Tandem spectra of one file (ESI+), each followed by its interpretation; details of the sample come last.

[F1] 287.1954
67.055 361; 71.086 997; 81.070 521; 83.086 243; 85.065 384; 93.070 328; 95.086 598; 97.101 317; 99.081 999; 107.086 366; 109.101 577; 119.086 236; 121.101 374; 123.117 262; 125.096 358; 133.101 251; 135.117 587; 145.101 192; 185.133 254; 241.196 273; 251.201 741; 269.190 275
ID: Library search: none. No confident formula. By mass alone: 135.117 C10H15+, 123.117 C9H15+, 121.101 C9H13+, 109.101 C8H13+, 107.086 C8H11+, 97.101 C7H13+, 95.086 C7H11+, 93.070 C7H9+, 83.086 C6H11+, 81.070 C6H9+, 71.086 C5H11+, 67.055 C5H7+. RT = 272 s

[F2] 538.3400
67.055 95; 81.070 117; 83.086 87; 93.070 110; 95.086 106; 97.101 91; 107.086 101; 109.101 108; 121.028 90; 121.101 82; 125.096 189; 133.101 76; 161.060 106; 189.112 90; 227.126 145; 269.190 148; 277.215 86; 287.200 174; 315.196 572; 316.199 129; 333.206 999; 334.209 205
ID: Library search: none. No confident formula. By mass alone: 133.101 C10H13+, 121.101 C9H13+, 109.101 C8H13+, 107.086 C8H11+, 97.101 C7H13+, 95.086 C7H11+, 93.070 C7H9+, 83.086 C6H11+, 81.070 C6H9+, 67.055 C5H7+. RT = 272 s

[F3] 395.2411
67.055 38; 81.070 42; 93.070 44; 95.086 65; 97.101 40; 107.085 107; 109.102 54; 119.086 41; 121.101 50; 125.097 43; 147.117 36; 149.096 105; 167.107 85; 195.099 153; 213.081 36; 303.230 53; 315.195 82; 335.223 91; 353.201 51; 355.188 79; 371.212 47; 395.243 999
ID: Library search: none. Candidate ion formulas, none certain: C20H36NaO6+ (score 0.26, explains 82%). By mass alone: 147.117 C11H15+, 125.097 C8H13O+, 121.101 C9H13+, 119.086 C9H11+, 109.102 C8H13+, 107.085 C8H11+, 97.101 C7H13+, 95.086 C7H11+, 93.070 C7H9+, 81.070 C6H9+, 67.055 C5H7+. RT = 276 s

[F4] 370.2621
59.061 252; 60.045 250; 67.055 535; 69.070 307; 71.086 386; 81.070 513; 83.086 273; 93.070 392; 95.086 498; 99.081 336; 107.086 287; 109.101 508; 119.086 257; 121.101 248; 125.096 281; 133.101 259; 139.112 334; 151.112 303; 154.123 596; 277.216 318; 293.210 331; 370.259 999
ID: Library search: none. No confident formula. By mass alone: 133.101 C10H13+, 121.101 C9H13+, 119.086 C9H11+, 109.101 C8H13+, 107.086 C8H11+, 95.086 C7H11+, 93.070 C7H9+, 83.086 C6H11+, 81.070 C6H9+, 71.086 C5H11+, 69.070 C5H9+, 67.055 C5H7+, 60.045 C2H6NO+, 59.061 C2H7N2+. RT = 276 s

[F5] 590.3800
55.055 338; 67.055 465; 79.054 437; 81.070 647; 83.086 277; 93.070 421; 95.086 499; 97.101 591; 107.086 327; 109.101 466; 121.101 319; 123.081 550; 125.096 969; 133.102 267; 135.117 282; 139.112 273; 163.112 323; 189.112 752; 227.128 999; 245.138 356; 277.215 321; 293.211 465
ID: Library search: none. Candidate ion formulas, none certain: C30H57NO8P+ (score 0.22, explains 100%). By mass alone: 135.117 C10H15+, 133.102 C10H13+, 121.101 C9H13+, 109.101 C8H13+, 107.086 C8H11+, 97.101 C7H13+, 95.086 C7H11+, 93.070 C7H9+, 83.086 C6H11+, 81.070 C6H9+, 79.054 C6H7+, 67.055 C5H7+, 55.055 C4H7+. RT = 279 s

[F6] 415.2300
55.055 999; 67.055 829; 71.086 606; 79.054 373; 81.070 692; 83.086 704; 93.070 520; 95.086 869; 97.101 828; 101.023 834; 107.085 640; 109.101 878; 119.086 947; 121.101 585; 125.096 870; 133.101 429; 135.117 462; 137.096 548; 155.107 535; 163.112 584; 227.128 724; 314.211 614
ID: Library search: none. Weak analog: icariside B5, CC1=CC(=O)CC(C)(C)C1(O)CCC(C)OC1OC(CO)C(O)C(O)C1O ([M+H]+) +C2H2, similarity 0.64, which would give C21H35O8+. Candidate ion formulas, none certain: C21H35O8+ (score 0.13, explains 100%). By mass alone: 135.117 C10H15+, 133.101 C10H13+, 121.101 C9H13+, 119.086 C9H11+, 109.101 C8H13+, 107.085 C8H11+, 101.023 C4H5O3+, 97.101 C7H13+, 95.086 C7H11+, 93.070 C7H9+, 83.086 C6H11+, 81.070 C6H9+, 79.054 C6H7+, 71.086 C5H11+, 67.055 C5H7+, 55.055 C4H7+. RT = 280 s

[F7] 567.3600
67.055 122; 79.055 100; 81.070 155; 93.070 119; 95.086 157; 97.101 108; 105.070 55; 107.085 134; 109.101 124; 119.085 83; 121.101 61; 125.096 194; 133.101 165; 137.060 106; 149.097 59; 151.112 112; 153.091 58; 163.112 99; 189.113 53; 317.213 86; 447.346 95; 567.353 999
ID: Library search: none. Candidate ion formulas, none certain: C35H52O4P+ (score 0.12, explains 100%). By mass alone: 149.097 C10H13O+, 133.101 C10H13+, 121.101 C9H13+, 119.085 C9H11+, 109.101 C8H13+, 107.085 C8H11+, 105.070 C8H9+, 97.101 C7H13+, 95.086 C7H11+, 93.070 C7H9+, 81.070 C6H9+, 79.055 C6H7+, 67.055 C5H7+. RT = 281 s

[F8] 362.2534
55.055 207 C4H7+; 57.070 248 C4H9+; 67.055 224 C5H7+; 69.070 174 C5H9+; 81.070 223 C6H9+; 83.086 358 C6H11+; 93.070 178 C7H9+; 95.086 332 C7H11+; 97.101 224 C7H13+; 107.086 178 C8H11+; 109.101 228 C8H13+; 121.101 153 C9H13+; 125.096 243 C8H13O+; 149.023 178 C8H5O3+; 189.112 355 C9H17O4+; 197.117 241 C11H17O3+; 203.107 999; 285.185 201; 295.190 255 C17H27O4+ (CH9NO2 lost); 327.220 185; 345.206 694; 346.210 184
ID: Tentative composition C18H36NO6+. This ion alone may not settle the call. RT = 281 s

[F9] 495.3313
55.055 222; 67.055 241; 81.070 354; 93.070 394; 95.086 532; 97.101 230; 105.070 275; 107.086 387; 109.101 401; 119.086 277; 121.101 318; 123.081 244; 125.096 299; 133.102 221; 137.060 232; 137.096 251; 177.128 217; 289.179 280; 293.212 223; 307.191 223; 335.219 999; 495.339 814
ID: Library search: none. No confident formula. By mass alone: 133.102 C10H13+, 121.101 C9H13+, 119.086 C9H11+, 109.101 C8H13+, 107.086 C8H11+, 105.070 C8H9+, 97.101 C7H13+, 95.086 C7H11+, 93.070 C7H9+, 81.070 C6H9+, 67.055 C5H7+, 55.055 C4H7+. RT = 282 s

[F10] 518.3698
67.055 128 C5H7+; 81.070 142 C6H9+; 83.086 111 C6H11+; 93.070 135 C7H9+; 95.086 150 C7H11+; 97.101 244 C7H13+; 99.081 91 C6H11O+; 107.086 146 C8H11+; 109.101 130 C8H13+; 121.101 124 C9H13+; 125.096 330 C8H13O+; 135.117 87 C10H15+; 137.096 112 C9H13O+; 151.112 106 C10H15O+; 161.133 102 C12H17+; 189.112 313 C9H17O4+; 249.221 92 C17H29O+; 259.206 101 C18H27O+; 277.216 999 C18H29O2+; 278.219 201; 295.226 701 C18H31O3+; 296.230 149
ID: Likely formula C27H48O8 ([M+NH4]+, ion C27H52NO8+). This ion alone may not settle the call. RT = 283 s

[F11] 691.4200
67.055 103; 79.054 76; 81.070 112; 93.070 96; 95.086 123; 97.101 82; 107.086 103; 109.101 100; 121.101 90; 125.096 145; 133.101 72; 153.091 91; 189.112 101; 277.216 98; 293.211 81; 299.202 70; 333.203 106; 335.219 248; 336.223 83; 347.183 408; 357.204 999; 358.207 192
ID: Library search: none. No confident formula. By mass alone: 133.101 C10H13+, 121.101 C9H13+, 109.101 C8H13+, 107.086 C8H11+, 97.101 C7H13+, 95.086 C7H11+, 93.070 C7H9+, 81.070 C6H9+, 79.054 C6H7+, 67.055 C5H7+. RT = 283 s

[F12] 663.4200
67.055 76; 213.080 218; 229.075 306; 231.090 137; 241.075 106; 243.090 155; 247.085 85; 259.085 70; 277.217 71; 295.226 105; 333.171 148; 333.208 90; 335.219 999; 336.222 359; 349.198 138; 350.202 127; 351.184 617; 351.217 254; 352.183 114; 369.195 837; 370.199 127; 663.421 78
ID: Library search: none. No confident formula. By mass alone: 67.055 C5H7+. RT = 286 s

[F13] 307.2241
55.055 7 C4H7+; 67.055 11 C5H7+; 69.070 12 C5H9+; 71.086 16 C5H11+; 81.070 21 C6H9+; 83.086 11 C6H11+; 93.070 10 C7H9+; 95.086 27 C7H11+; 97.101 18 C7H13+; 99.081 14 C6H11O+; 107.086 10 C8H11+; 109.101 19 C8H13+; 123.117 8 C9H15+; 125.096 8 C8H13O+; 151.076 12; 153.090 8 C7H14NaO2+; 164.107 15; 177.126 7 C10H18NaO+; 192.138 12; 289.179 20; 290.211 24; 307.223 999 C17H32NaO3+ precursor
ID: Tentative composition C17H32NaO3+. This ion alone may not settle the call. RT = 287 s

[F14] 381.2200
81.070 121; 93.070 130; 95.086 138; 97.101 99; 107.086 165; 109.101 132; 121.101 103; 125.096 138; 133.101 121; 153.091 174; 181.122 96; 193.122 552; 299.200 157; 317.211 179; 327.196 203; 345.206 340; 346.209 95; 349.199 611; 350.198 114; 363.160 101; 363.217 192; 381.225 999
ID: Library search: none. No confident formula. By mass alone: 133.101 C10H13+, 121.101 C9H13+, 109.101 C8H13+, 107.086 C8H11+, 97.101 C7H13+, 95.086 C7H11+, 93.070 C7H9+, 81.070 C6H9+. RT = 289 s

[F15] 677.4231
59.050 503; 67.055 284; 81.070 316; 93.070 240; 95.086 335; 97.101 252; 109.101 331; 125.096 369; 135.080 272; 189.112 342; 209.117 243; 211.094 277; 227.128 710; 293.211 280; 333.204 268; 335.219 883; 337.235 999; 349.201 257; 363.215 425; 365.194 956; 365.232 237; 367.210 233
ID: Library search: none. Candidate ion formulas, none certain: C36H62NaO10+ (score 0.13, explains 100%). By mass alone: 109.101 C8H13+, 97.101 C7H13+, 95.086 C7H11+, 93.070 C7H9+, 81.070 C6H9+, 67.055 C5H7+, 59.050 C3H7O+. RT = 290 s

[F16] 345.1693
67.055 196 C5H7+; 71.086 112 C5H11+; 81.070 195 C6H9+; 83.086 131 C6H11+; 93.070 159 C7H9+; 95.086 293 C7H11+; 97.101 148 C7H13+; 107.086 139 C8H11+; 109.101 203 C8H13+; 121.101 155 C9H13+; 125.096 174 C8H13O+; 137.096 134 C9H13O+; 139.112 145 C9H15O+; 167.107 121 C10H15O2+; 189.112 205 C9H17O4+; 193.122 106 C12H17O2+; 217.086 141 C13H13O3+; 267.174 138 C19H23O+ (CH2O4 lost); 291.195 196; 293.211 158; 309.206 159; 345.169 999 C20H25O5+ precursor
ID: Tentative composition C20H25O5+. RT = 290 s

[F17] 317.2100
67.055 314 C5H7+; 71.086 363 C5H11+; 81.070 428 C6H9+; 83.086 221 C6H11+; 93.070 220 C7H9+; 95.086 437 C7H11+; 97.101 308 C7H13+; 99.080 428 C6H11O+; 107.086 288 C8H11+; 109.101 496 C8H13+; 121.101 236 C9H13+; 125.096 404 C8H13O+; 137.096 210 C9H13O+; 149.096 436 C10H13O+; 189.112 380; 253.195 387 C19H25+ (CH2O2 + H2O lost); 263.200 280 C17H27O2+ (C3H2O lost); 271.205 629 C19H27O+ (CH2O2 lost); 281.211 854; 283.190 303; 299.199 261 C20H27O2+ (H2O lost); 317.210 999 C20H29O3+ precursor
ID: Likely formula C20H28O3 ([M+H]+, ion C20H29O3+). RT = 292 s.
Chance of each structure for C20H28O3 [M+H]+: CC(C)c1ccc2c(c1)C(O)CC1C(C)(C(=O)O)CCCC21C (0.07); C=CC1(C)CC2CCC3C(C)(C(=O)O)CCCC3(C)C2=CC1=O (0.05); something else (0.88)

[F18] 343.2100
67.055 579 C5H7+; 71.086 623 C5H11+; 79.055 301 C6H7+; 81.070 653 C6H9+; 83.086 382 C6H11+; 93.070 598 C7H9+; 95.086 999 C7H11+; 97.101 449 C7H13+; 99.081 632 C6H11O+; 107.086 454 C8H11+; 109.101 927 C8H13+; 119.086 313 C9H11+; 121.101 362 C9H13+; 125.096 598 C8H13O+; 133.101 275 C10H13+; 135.117 379 C10H15+; 137.096 518 C9H13O+; 155.107 507 C9H15O2+; 163.112 260 C11H15O+; 189.112 694 C9H17O4+; 193.122 303 C12H17O2+; 291.195 279
ID: Likely formula C18H30O6 ([M+H]+, ion C18H31O6+). RT = 293 s

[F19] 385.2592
55.055 62 C4H7+; 67.055 89 C5H7+; 69.070 84 C5H9+; 71.086 169 C5H11+; 79.054 65 C6H7+; 81.070 114 C6H9+; 83.086 83 C6H11+; 93.070 110 C7H9+; 95.086 139 C7H11+; 97.101 80 C7H13+; 99.081 112 C6H11O+; 107.086 104 C8H11+; 109.101 103 C8H13+; 121.101 64 C9H13+; 125.096 146 C8H13O+; 133.101 86 C10H13+; 139.112 99 C9H15O+; 151.112 65 C10H15O+; 275.200 68 C18H27O2+; 293.211 999 C18H29O3+ (C3H8O3 lost); 294.214 222; 367.248 219 C21H35O5+ (H2O lost)
ID: A weak lead: MG 18:3;O2, C21H36O6, [M+H]+. RT = 295 s

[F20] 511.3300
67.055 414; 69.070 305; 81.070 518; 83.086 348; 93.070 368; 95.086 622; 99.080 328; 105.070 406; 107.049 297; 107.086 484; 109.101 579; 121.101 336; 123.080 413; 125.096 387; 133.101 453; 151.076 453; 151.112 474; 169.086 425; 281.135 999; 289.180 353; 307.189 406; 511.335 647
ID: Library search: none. No confident formula. By mass alone: 133.101 C10H13+, 121.101 C9H13+, 109.101 C8H13+, 107.086 C8H11+, 105.070 C8H9+, 95.086 C7H11+, 93.070 C7H9+, 83.086 C6H11+, 81.070 C6H9+, 69.070 C5H9+, 67.055 C5H7+. RT = 297 s

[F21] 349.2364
67.055 20 C5H7+; 71.086 49 C5H11+; 81.070 34 C6H9+; 91.054 26 C7H7+; 93.070 27 C7H9+; 95.086 42 C7H11+; 99.080 35 C6H11O+; 107.086 36 C8H11+; 109.101 34 C8H13+; 119.086 23 C9H11+; 121.101 24 C9H13+; 133.101 31 C10H13+; 147.081 24 C10H11O+; 149.096 38 C10H13O+; 159.117 26 C12H15+; 247.169 52 C16H23O2+; 257.190 36 C18H25O+ (C3H8O3 lost); 269.189 49 C19H25O+ (C2H8O3 lost); 285.184 33 C19H25O2+ (C2H8O2 lost); 315.196 45 C20H27O3+ (CH6O lost); 331.189 28; 349.235 999 C21H33O4+ precursor
ID: Likely formula C21H32O4 ([M+H]+, ion C21H33O4+). A better scan would help confirm this. RT = 298 s

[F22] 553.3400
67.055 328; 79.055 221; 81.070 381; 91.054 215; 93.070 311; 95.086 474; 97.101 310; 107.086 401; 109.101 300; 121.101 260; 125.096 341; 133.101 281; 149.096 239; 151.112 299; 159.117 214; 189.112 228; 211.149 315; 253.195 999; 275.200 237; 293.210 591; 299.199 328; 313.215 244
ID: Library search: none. Candidate ion formulas, none certain: C30H49O9+ (score 0.16, explains 100%); C29H50N2O6P+ (score 0.08, explains 100%). By mass alone: 159.117 C12H15+, 133.101 C10H13+, 121.101 C9H13+, 109.101 C8H13+, 107.086 C8H11+, 97.101 C7H13+, 95.086 C7H11+, 93.070 C7H9+, 91.054 C7H7+, 81.070 C6H9+, 79.055 C6H7+, 67.055 C5H7+. RT = 302 s

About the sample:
Instrument: Q Exactive
Preparation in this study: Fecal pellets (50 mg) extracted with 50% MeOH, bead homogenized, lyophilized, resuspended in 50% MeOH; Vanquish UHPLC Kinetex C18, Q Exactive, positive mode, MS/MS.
Run details: run type: medium control; material: bedding
Project: ONR RatStudy
